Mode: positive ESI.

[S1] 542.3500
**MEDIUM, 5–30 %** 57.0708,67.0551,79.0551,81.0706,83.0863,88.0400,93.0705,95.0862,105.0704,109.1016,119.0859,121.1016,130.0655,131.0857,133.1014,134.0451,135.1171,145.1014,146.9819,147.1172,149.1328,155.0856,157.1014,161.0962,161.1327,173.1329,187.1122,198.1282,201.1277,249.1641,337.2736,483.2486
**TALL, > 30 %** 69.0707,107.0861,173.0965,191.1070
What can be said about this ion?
Fragments with one fitting formula: 161.1327 C12H17+, 157.1014 C12H13+, 155.0856 C12H11+, 149.1328 C11H17+, 147.1172 C11H15+, 145.1014 C11H13+, 133.1014 C10H13+, 131.0857 C10H11+, 130.0655 C9H8N+, 121.1016 C9H13+, 119.0859 C9H11+, 109.1016 C8H13+, 107.0861 C8H11+, 105.0704 C8H9+, 95.0862 C7H11+, 93.0705 C7H9+, 88.0400 C3H6NO2+, 83.0863 C6H11+, 81.0706 C6H9+, 79.0551 C6H7+, 69.0707 C5H9+, 67.0551 C5H7+, 57.0708 C4H9+. Retention time: 39.1 min.

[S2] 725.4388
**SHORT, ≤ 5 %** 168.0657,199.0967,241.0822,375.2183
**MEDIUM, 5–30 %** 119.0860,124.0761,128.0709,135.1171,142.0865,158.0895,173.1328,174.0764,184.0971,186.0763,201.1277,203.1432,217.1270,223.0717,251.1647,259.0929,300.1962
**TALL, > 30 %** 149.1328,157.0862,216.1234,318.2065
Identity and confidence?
Fragments with one fitting formula: 149.1328 C11H17+, 124.0761 C7H10NO+, 119.0860 C9H11+. Retention time: 39.1 min.

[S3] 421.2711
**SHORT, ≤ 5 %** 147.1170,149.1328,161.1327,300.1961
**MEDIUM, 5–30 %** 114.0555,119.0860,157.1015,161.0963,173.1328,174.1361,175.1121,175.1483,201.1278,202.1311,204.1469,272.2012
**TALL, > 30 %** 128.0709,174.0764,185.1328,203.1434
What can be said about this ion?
Fragments with one fitting formula: 157.1015 C12H13+, 119.0860 C9H11+, 114.0555 C5H8NO2+. Retention time: 39.1 min.

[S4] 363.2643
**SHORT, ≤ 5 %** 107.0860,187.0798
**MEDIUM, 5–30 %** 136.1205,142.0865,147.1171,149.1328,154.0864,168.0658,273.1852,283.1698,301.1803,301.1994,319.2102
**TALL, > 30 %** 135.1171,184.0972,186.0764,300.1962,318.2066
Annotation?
Fragments with one fitting formula: 149.1328 C11H17+, 147.1171 C11H15+. Retention time: 39.1 min.

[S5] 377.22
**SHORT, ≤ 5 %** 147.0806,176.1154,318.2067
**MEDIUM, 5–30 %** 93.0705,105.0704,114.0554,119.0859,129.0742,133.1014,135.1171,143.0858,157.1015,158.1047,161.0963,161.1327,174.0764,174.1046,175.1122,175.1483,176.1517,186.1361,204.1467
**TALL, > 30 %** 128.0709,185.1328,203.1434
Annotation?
Fragments with one fitting formula: 161.1327 C12H17+, 157.1015 C12H13+, 143.0858 C11H11+, 133.1014 C10H13+, 119.0859 C9H11+, 114.0554 C5H8NO2+, 105.0704 C8H9+, 93.0705 C7H9+. Retention time: 39.1 min.

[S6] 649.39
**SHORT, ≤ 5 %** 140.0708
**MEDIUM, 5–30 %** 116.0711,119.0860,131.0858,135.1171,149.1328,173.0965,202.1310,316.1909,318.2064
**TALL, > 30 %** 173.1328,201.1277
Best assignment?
Fragments with one fitting formula: 149.1328 C11H17+, 131.0858 C10H11+, 119.0860 C9H11+, 116.0711 C5H10NO2+. Retention time: 39.2 min.

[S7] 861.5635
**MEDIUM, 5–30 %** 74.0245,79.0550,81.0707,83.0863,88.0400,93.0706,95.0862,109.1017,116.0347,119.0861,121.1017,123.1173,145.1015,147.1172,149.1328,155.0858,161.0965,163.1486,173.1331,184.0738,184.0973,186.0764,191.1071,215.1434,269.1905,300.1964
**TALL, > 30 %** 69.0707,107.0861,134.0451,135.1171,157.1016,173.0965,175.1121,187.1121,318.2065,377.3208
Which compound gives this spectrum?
Fragments with one fitting formula: 163.1486 C12H19+, 157.1016 C12H13+, 155.0858 C12H11+, 149.1328 C11H17+, 147.1172 C11H15+, 145.1015 C11H13+, 123.1173 C9H15+, 121.1017 C9H13+, 119.0861 C9H11+, 116.0347 C4H6NO3+, 109.1017 C8H13+, 107.0861 C8H11+, 95.0862 C7H11+, 93.0706 C7H9+, 88.0400 C3H6NO2+, 83.0863 C6H11+, 81.0707 C6H9+, 79.0550 C6H7+, 74.0245 C2H4NO2+, 69.0707 C5H9+. Retention time: 39.2 min.

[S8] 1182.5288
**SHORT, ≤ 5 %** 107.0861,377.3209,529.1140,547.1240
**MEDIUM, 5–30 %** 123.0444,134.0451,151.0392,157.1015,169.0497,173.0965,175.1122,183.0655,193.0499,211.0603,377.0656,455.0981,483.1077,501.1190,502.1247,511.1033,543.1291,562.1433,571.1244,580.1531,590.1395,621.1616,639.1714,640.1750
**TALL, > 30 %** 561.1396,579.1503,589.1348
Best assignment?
Fragments with one fitting formula: 157.1015 C12H13+, 123.0444 C7H7O2+. Retention time: 39.2 min.

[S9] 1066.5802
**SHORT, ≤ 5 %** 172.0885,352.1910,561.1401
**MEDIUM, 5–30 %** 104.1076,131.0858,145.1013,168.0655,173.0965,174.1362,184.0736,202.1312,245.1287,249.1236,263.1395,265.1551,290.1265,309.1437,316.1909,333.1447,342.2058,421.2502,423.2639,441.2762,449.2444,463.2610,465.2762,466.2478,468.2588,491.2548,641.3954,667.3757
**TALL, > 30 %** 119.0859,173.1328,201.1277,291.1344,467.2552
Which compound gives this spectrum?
Fragments with one fitting formula: 145.1013 C11H13+, 131.0858 C10H11+, 119.0859 C9H11+, 104.1076 C5H14NO+. Retention time: 39.2 min.

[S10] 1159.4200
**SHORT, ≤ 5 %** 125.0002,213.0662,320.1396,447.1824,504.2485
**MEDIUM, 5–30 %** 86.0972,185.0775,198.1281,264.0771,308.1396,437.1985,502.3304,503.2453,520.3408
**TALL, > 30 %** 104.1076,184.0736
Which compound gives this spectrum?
Fragments with one fitting formula: 104.1076 C5H14NO+, 86.0972 C5H12N+. Retention time: 39.2 min.

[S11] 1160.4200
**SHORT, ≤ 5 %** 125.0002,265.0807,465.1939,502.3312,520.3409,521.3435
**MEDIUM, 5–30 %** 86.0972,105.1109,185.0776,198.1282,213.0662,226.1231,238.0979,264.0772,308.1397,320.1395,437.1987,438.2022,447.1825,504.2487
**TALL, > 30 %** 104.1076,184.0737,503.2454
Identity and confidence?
Fragments with one fitting formula: 104.1076 C5H14NO+, 86.0972 C5H12N+. Retention time: 39.3 min.

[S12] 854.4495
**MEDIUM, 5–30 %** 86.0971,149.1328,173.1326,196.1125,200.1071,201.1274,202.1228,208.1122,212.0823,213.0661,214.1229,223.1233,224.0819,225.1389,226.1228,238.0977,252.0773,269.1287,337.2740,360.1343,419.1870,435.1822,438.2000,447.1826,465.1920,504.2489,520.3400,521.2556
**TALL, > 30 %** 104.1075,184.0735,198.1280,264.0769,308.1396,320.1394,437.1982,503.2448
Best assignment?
Fragments with one fitting formula: 149.1328 C11H17+, 104.1075 C5H14NO+, 86.0971 C5H12N+. Retention time: 39.3 min.

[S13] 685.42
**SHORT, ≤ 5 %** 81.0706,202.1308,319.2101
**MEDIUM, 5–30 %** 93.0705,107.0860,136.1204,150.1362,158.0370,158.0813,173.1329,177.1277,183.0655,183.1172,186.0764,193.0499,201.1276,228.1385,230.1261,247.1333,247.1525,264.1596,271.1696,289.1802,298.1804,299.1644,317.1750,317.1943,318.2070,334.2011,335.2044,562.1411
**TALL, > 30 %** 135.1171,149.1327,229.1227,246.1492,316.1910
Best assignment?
Fragments with one fitting formula: 149.1327 C11H17+, 107.0860 C8H11+, 93.0705 C7H9+. Retention time: 39.3 min.

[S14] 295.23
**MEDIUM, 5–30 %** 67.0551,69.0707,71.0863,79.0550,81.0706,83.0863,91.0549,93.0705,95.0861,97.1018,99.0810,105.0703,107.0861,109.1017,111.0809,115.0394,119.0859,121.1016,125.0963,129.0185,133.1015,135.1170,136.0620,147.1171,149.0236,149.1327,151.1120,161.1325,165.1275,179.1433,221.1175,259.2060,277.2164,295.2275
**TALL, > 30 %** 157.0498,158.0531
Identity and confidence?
Fragments with one fitting formula: 95.0861 C7H11+, 93.0705 C7H9+, 91.0549 C7H7+, 83.0863 C6H11+, 81.0706 C6H9+, 79.0550 C6H7+, 71.0863 C5H11+, 69.0707 C5H9+, 67.0551 C5H7+. Retention time: 39.4 min.

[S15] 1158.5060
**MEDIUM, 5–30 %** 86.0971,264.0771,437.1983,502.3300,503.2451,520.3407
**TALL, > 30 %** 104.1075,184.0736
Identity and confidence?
Fragments with one fitting formula: 104.1075 C5H14NO+, 86.0971 C5H12N+. Retention time: 39.4 min.

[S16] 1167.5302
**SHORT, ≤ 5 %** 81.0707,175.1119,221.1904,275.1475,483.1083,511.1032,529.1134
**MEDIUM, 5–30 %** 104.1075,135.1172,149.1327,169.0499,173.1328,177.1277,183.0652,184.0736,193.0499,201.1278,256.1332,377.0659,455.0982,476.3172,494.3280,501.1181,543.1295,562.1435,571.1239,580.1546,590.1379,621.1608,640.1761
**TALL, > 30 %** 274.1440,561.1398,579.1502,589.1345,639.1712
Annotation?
Fragments with one fitting formula: 149.1327 C11H17+, 104.1075 C5H14NO+. Retention time: 39.5 min.

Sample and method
Source: Aspergillus aculeatus
MS platform: Q Exactive
Study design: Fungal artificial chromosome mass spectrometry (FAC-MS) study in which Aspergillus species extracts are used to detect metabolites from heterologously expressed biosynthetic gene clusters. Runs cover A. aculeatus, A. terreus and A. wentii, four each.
Project: FAC-MS A terreus
Accession: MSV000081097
